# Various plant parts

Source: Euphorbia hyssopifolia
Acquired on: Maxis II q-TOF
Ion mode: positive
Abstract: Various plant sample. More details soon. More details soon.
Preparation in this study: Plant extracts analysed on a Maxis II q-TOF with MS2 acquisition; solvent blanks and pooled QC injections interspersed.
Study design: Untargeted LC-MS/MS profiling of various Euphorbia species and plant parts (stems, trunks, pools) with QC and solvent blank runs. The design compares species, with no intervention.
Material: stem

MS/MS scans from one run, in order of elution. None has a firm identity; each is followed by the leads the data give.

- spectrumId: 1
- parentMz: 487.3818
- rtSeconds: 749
• 105.069 (45) [C8H9+]
• 109.099 (16)
• 133.065 (212) [C9H9O+]
• 133.101 (16)
• 137.134 (17)
• 143.088 (15)
• 145.103 (14)
• 149.135 (24)
• 161.060 (62) [C10H9O2+]
• 161.095 (175) [C11H13O+]
• 162.107 (16)
• 177.165 (19)
• 189.091 (999) [C12H13O2+]
• 190.093 (128)
• 191.101 (28)
• 191.178 (55) [C14H23+]
• 203.180 (16)
• 257.225 (19)
• 409.392 (14)
• 425.374 (48) [C30H49O+ (CH2O3 lost)]
• 485.381 (18)
• 485.425 (16)
//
Tentative composition C31H51O4+. This scan alone may not settle the call.

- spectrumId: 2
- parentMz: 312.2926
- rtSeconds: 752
• 81.074 (152)
• 91.056 (120) [C7H7+]
• 95.087 (338) [C7H11+]
• 97.101 (335) [C7H13+]
• 105.067 (195)
• 109.098 (127)
• 110.103 (145)
• 111.081 (183) [C7H11O+]
• 116.152 (254)
• 117.066 (122)
• 121.105 (159)
• 133.102 (301) [C10H13+ (C9H25NO2 lost)]
• 149.132 (156)
• 163.149 (204) [C12H19+ (C7H19NO2 lost)]
• 165.169 (143)
• 167.142 (226) [C11H19O+ (C8H19NO lost)]
• 181.151 (206)
• 221.224 (118)
• 245.229 (999) [C18H29+ (CH9NO2 lost)]
• 246.227 (188)
• 263.237 (487) [C18H31O+ (CH7NO lost)]
• 264.238 (174)
//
Tentative composition C19H38NO2+. This scan alone may not settle the call.

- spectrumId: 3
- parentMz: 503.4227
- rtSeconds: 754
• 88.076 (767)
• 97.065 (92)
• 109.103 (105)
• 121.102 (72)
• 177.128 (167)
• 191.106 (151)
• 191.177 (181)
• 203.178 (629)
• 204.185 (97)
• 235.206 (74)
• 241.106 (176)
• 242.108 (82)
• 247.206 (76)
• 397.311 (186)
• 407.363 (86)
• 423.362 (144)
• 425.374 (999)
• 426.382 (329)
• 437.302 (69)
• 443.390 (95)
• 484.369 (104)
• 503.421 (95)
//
Precursor loses C6H6 to 425.374. Low-mass fragments fit 109.103 C8H13+, 88.076 C4H10NO+. Ranked ion formulas (unconfirmed): C31H55N2O3+ (86% of fragment height). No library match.

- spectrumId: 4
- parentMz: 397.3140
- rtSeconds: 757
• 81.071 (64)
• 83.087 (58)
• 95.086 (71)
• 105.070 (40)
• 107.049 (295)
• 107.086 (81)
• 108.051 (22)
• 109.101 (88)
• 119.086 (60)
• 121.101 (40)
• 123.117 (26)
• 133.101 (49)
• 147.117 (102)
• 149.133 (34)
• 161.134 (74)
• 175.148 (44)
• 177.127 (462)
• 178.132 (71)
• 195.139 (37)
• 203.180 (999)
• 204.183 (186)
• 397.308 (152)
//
Low-mass fragments fit 83.087 C6H11+, 81.071 C6H9+. No confident formula. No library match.

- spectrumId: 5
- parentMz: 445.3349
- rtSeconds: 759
• 81.072 (54) [C6H9+]
• 105.070 (55) [C8H9+]
• 107.049 (76) [C7H7O+]
• 107.085 (35)
• 109.065 (32)
• 123.117 (71)
• 133.065 (393) [C9H9O+]
• 134.069 (47)
• 147.117 (269)
• 175.111 (999) [C12H15O+]
• 176.115 (167)
• 177.127 (47) [C12H17O+]
• 203.180 (107) [C15H23+]
• 315.269 (37)
• 397.304 (34)
• 409.364 (36)
• 425.376 (74)
• 426.382 (38)
• 427.354 (143)
• 428.365 (34)
• 443.384 (66)
• 445.330 (53) [C28H45O4+ (precursor)]
//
Tentative composition C28H45O4+.

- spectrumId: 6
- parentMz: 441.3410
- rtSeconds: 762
• 81.071 (142) [C6H9+]
• 95.087 (154) [C7H11+]
• 109.101 (168) [C8H13+]
• 121.101 (153)
• 123.117 (214)
• 135.117 (134) [C10H15+]
• 137.132 (204) [C10H17+]
• 149.132 (274)
• 165.091 (999) [C10H13O2+]
• 166.095 (110)
• 189.164 (114) [C14H21+]
• 191.179 (502) [C14H23+]
• 203.179 (126) [C15H23+]
• 205.122 (226) [C13H17O2+]
• 205.195 (223) [C15H25+]
• 209.190 (138) [C14H25O+]
• 231.137 (235) [C15H19O2+]
• 273.186 (127) [C18H25O2+ (C11H20O lost)]
• 341.245 (109) [C23H33O2+ (C6H12O lost)]
• 423.326 (664) [C29H43O2+ (H2O lost)]
• 424.330 (255)
• 425.376 (261)
//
Likely formula C29H44O3 ([M+H]+, ion C29H45O3+).
Ranked candidates for C29H44O3 [M+H]+: 0.25 Vatiquinone, CC(C)=CCCC(C)=CCCC(C)=CCCC(C)(O)CCC1=C(C)C(=O)C(C)=C(C)C1=O; 0.06 13'-hydroxy-alpha-tocotrienol, CC(=CCCC(C)=CCCC(C)=CCCC1(C)CCc2c(C)c(O)c(C)c(C)c2O1)CO; 0.69 other

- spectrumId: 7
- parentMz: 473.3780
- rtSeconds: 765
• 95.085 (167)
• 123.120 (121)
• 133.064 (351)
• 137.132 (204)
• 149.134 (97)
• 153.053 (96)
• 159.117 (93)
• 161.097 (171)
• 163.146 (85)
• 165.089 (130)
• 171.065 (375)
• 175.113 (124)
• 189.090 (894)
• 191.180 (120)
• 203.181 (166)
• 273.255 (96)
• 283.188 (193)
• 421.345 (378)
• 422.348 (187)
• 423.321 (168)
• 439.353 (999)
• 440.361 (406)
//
Tentative composition C30H50NO3+. The selected precursor is its M+1 isotope peak.

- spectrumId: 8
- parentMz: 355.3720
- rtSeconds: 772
• 83.086 (33)
• 95.086 (28)
• 97.102 (56) [C7H13+]
• 109.101 (25)
• 111.117 (40) [C8H15+]
• 114.091 (31)
• 121.102 (25)
• 128.107 (31)
• 135.117 (37)
• 142.122 (26)
• 149.132 (35)
• 163.148 (22)
• 184.170 (25)
• 198.186 (26)
• 240.232 (23)
• 303.304 (92)
• 304.308 (23)
• 321.316 (220)
• 322.319 (47)
• 338.343 (999) [C22H44NO+ (NH3 lost)]
• 339.346 (260)
• 340.348 (24)
//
Tentative composition C22H47N2O+. Another ion of the same compound would help confirm this.

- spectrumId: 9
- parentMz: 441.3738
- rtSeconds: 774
• 95.086 (143) [C7H11+]
• 102.090 (123)
• 109.101 (90) [C8H13+]
• 121.100 (93)
• 135.117 (80) [C10H15+]
• 149.132 (149)
• 163.150 (86) [C12H19+]
• 189.164 (108) [C14H21+]
• 191.181 (273) [C14H23+]
• 203.182 (131) [C15H23+]
• 217.194 (180) [C16H25+]
• 219.177 (88) [C15H23O+]
• 229.195 (84) [C17H25+]
• 328.240 (105)
• 413.373 (132) [C29H49O+ (CO lost)]
• 423.321 (96)
• 423.360 (328) [C30H47O+ (H2O lost)]
• 424.367 (84)
• 425.376 (504)
• 439.317 (313)
• 439.352 (135)
• 441.371 (999) [C30H49O2+ (precursor)]
//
Ion formula C30H49O2+; adduct and structure open.

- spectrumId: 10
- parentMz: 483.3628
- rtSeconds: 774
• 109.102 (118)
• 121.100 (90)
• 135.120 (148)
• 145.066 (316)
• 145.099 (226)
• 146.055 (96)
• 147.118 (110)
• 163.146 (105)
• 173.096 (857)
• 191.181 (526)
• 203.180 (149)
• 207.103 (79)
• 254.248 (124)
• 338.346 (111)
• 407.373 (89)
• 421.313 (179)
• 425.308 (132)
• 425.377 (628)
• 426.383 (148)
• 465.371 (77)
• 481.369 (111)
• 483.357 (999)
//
Low-mass fragments fit 109.102 C8H13+. Ranked ion formulas (unconfirmed): C27H51N2O3S+ (88% of fragment height). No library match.

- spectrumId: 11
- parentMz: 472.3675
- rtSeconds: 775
• 81.070 (14)
• 121.101 (16)
• 133.065 (11)
• 149.130 (14)
• 153.055 (794) [C8H9O3+]
• 154.059 (47)
• 171.065 (578) [C8H11O4+]
• 172.069 (51)
• 189.094 (31)
• 205.193 (10)
• 283.190 (999) [C16H27O4+ (C10H23NO2 lost)]
• 284.194 (194)
• 285.200 (16)
• 325.207 (32)
• 326.203 (11)
• 343.212 (32)
• 395.319 (40) [C24H43O4+ (C2H7NO2 lost)]
• 396.320 (12)
• 413.261 (11)
• 455.336 (127) [C26H47O6+ (NH3 lost)]
• 456.341 (50)
• 457.356 (18)
//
Tentative composition C26H50NO6+. This scan alone may not settle the call.

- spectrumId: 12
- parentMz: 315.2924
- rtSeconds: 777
• 71.088 (140)
• 72.091 (78)
• 73.031 (400)
• 76.038 (33)
• 80.951 (28)
• 87.103 (27)
• 91.039 (999) [C3H7O3+]
• 107.079 (28)
• 113.130 (152)
• 119.089 (68)
• 126.066 (31)
• 148.983 (33)
• 149.058 (66)
• 151.075 (28)
• 159.080 (32)
• 177.052 (68)
• 195.066 (28)
• 203.168 (75)
• 230.167 (27)
• 232.916 (31)
• 263.232 (37)
• 299.181 (31)
//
Likely formula C19H38O3 ([M+H]+, ion C19H39O3+). This scan alone may not settle the call.

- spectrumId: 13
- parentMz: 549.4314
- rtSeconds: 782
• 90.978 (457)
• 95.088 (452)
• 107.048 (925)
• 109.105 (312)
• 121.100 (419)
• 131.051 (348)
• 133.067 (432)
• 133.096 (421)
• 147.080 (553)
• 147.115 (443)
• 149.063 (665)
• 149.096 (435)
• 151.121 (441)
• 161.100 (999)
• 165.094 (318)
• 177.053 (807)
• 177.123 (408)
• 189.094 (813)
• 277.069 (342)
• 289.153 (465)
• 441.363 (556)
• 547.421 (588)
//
No confident formula. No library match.

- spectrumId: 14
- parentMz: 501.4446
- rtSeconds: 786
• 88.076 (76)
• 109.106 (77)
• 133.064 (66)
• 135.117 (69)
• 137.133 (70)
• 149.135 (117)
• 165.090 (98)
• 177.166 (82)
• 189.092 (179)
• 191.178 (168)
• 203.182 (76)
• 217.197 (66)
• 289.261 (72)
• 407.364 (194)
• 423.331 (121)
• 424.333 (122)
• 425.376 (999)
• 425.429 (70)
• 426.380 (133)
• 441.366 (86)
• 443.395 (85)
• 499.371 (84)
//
Low-mass fragments fit 135.117 C10H15+, 88.076 C4H10NO+. Ranked ion formulas (unconfirmed): C32H57N2O2+ (56% of fragment height). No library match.

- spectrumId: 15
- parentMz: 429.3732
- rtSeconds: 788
• 83.086 (78) [C6H11+]
• 85.101 (65) [C6H13+]
• 97.101 (277) [C7H13+]
• 109.101 (133) [C8H13+]
• 111.117 (216) [C8H15+]
• 112.121 (34)
• 119.087 (39)
• 125.132 (132) [C9H17+]
• 139.148 (111) [C10H19+]
• 153.165 (74) [C11H21+]
• 167.179 (89) [C12H23+]
• 177.163 (30)
• 181.198 (54)
• 195.210 (56) [C14H27+]
• 233.188 (47)
• 251.278 (44)
• 311.293 (92) [C20H39O2+ (C4H10N2O2 lost)]
• 329.306 (73) [C20H41O3+ (C4H8N2O lost)]
• 371.315 (999) [C22H43O4+ (C2H6N2 lost)]
• 372.319 (182)
• 409.369 (29)
• 427.382 (106)
//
Tentative composition C24H49N2O4+.

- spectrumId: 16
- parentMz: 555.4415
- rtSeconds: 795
• 173.097 (11)
• 190.123 (19)
• 208.134 (31)
• 209.145 (12)
• 218.118 (21)
• 234.112 (34)
• 236.127 (190) [C13H18NO3+]
• 237.131 (20)
• 252.125 (32)
• 254.139 (999) [C13H20NO4+]
• 255.142 (149)
• 256.146 (25)
• 272.148 (25)
• 364.251 (31)
• 366.264 (74) [C21H36NO4+ (C10H23NO2 lost)]
• 367.268 (28)
• 478.389 (28)
//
Tentative composition C31H59N2O6+.

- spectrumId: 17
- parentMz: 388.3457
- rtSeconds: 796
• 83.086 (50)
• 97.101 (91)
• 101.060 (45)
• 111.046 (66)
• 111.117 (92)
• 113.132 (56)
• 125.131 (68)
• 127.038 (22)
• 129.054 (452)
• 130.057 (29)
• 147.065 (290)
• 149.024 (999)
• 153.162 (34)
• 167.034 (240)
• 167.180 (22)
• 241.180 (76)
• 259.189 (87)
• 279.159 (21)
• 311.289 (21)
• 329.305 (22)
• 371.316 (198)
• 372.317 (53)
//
Ion formula C22H46NO4+; adduct and structure open.

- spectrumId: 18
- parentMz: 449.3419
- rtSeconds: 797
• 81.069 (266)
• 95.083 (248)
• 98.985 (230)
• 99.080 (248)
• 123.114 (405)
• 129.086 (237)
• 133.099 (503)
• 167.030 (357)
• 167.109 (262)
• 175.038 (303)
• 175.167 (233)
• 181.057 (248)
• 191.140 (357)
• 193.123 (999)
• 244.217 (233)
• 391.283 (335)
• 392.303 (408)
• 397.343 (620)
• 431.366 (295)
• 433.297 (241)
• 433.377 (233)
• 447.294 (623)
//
Tentative composition C29H46NaO2+. Another ion of the same compound would help confirm this.

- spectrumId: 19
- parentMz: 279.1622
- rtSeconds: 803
• 80.947 (13)
• 83.082 (16)
• 91.052 (59) [C7H7+ (C9H16O4 lost)]
• 105.074 (37)
• 117.066 (26)
• 121.029 (30)
• 130.075 (16)
• 137.133 (13)
• 149.023 (999) [C8H5O3+ (C8H18O lost)]
• 150.027 (69)
• 155.086 (28)
• 162.049 (15)
• 167.031 (31)
• 187.051 (17)
• 191.080 (18)
• 201.084 (13)
• 207.117 (29)
• 220.936 (15)
• 233.010 (19)
• 233.134 (124)
• 234.135 (49)
• 279.161 (30) [C16H23O4+ (precursor)]
//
Likely formula C16H22O4 ([M+H]+, ion C16H23O4+). This scan alone may not settle the call.
Ranked candidates for C16H22O4 [M+H]+: 0.09 Dibutyl phthalate, CCCCOC(=O)c1ccccc1C(=O)OCCCC; 0.04 Diisobutyl phthalate, CC(C)COC(=O)c1ccccc1C(=O)OCC(C)C; 0.03 Octyl hydrogen phthalate, CCCCCCCCOC(=O)c1ccccc1C(=O)O; 0.84 other

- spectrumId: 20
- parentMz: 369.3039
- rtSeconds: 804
• 71.086 (28)
• 99.045 (201) [C5H7O2+]
• 100.048 (22)
• 113.132 (23)
• 127.039 (999) [C6H7O3+]
• 128.044 (82)
• 129.045 (11)
• 145.050 (296) [C6H9O4+]
• 146.052 (21)
• 257.176 (38)
• 258.176 (11)
• 369.301 (19) [C22H41O4+ (precursor)]
//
Likely formula C22H40O4 ([M+H]+, ion C22H41O4+).

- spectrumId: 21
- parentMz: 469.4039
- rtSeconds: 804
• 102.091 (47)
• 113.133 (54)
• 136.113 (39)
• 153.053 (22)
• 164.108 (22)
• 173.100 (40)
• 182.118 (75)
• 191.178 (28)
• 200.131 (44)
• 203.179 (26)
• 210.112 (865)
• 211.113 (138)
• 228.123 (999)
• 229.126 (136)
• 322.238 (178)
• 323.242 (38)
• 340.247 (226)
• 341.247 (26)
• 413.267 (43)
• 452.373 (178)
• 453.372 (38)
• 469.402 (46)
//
Ion formula C32H53O2+; adduct and structure open. This scan alone may not settle the call. Some main peaks are unassigned, so the spectrum may be mixed.

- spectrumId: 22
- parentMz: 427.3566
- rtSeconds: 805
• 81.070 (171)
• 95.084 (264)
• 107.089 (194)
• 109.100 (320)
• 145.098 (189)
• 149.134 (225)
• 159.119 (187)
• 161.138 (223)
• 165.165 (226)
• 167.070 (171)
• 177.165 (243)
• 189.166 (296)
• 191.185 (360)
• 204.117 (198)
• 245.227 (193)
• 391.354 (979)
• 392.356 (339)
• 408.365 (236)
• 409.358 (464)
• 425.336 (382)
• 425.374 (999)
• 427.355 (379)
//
Tentative composition C29H47O2+.
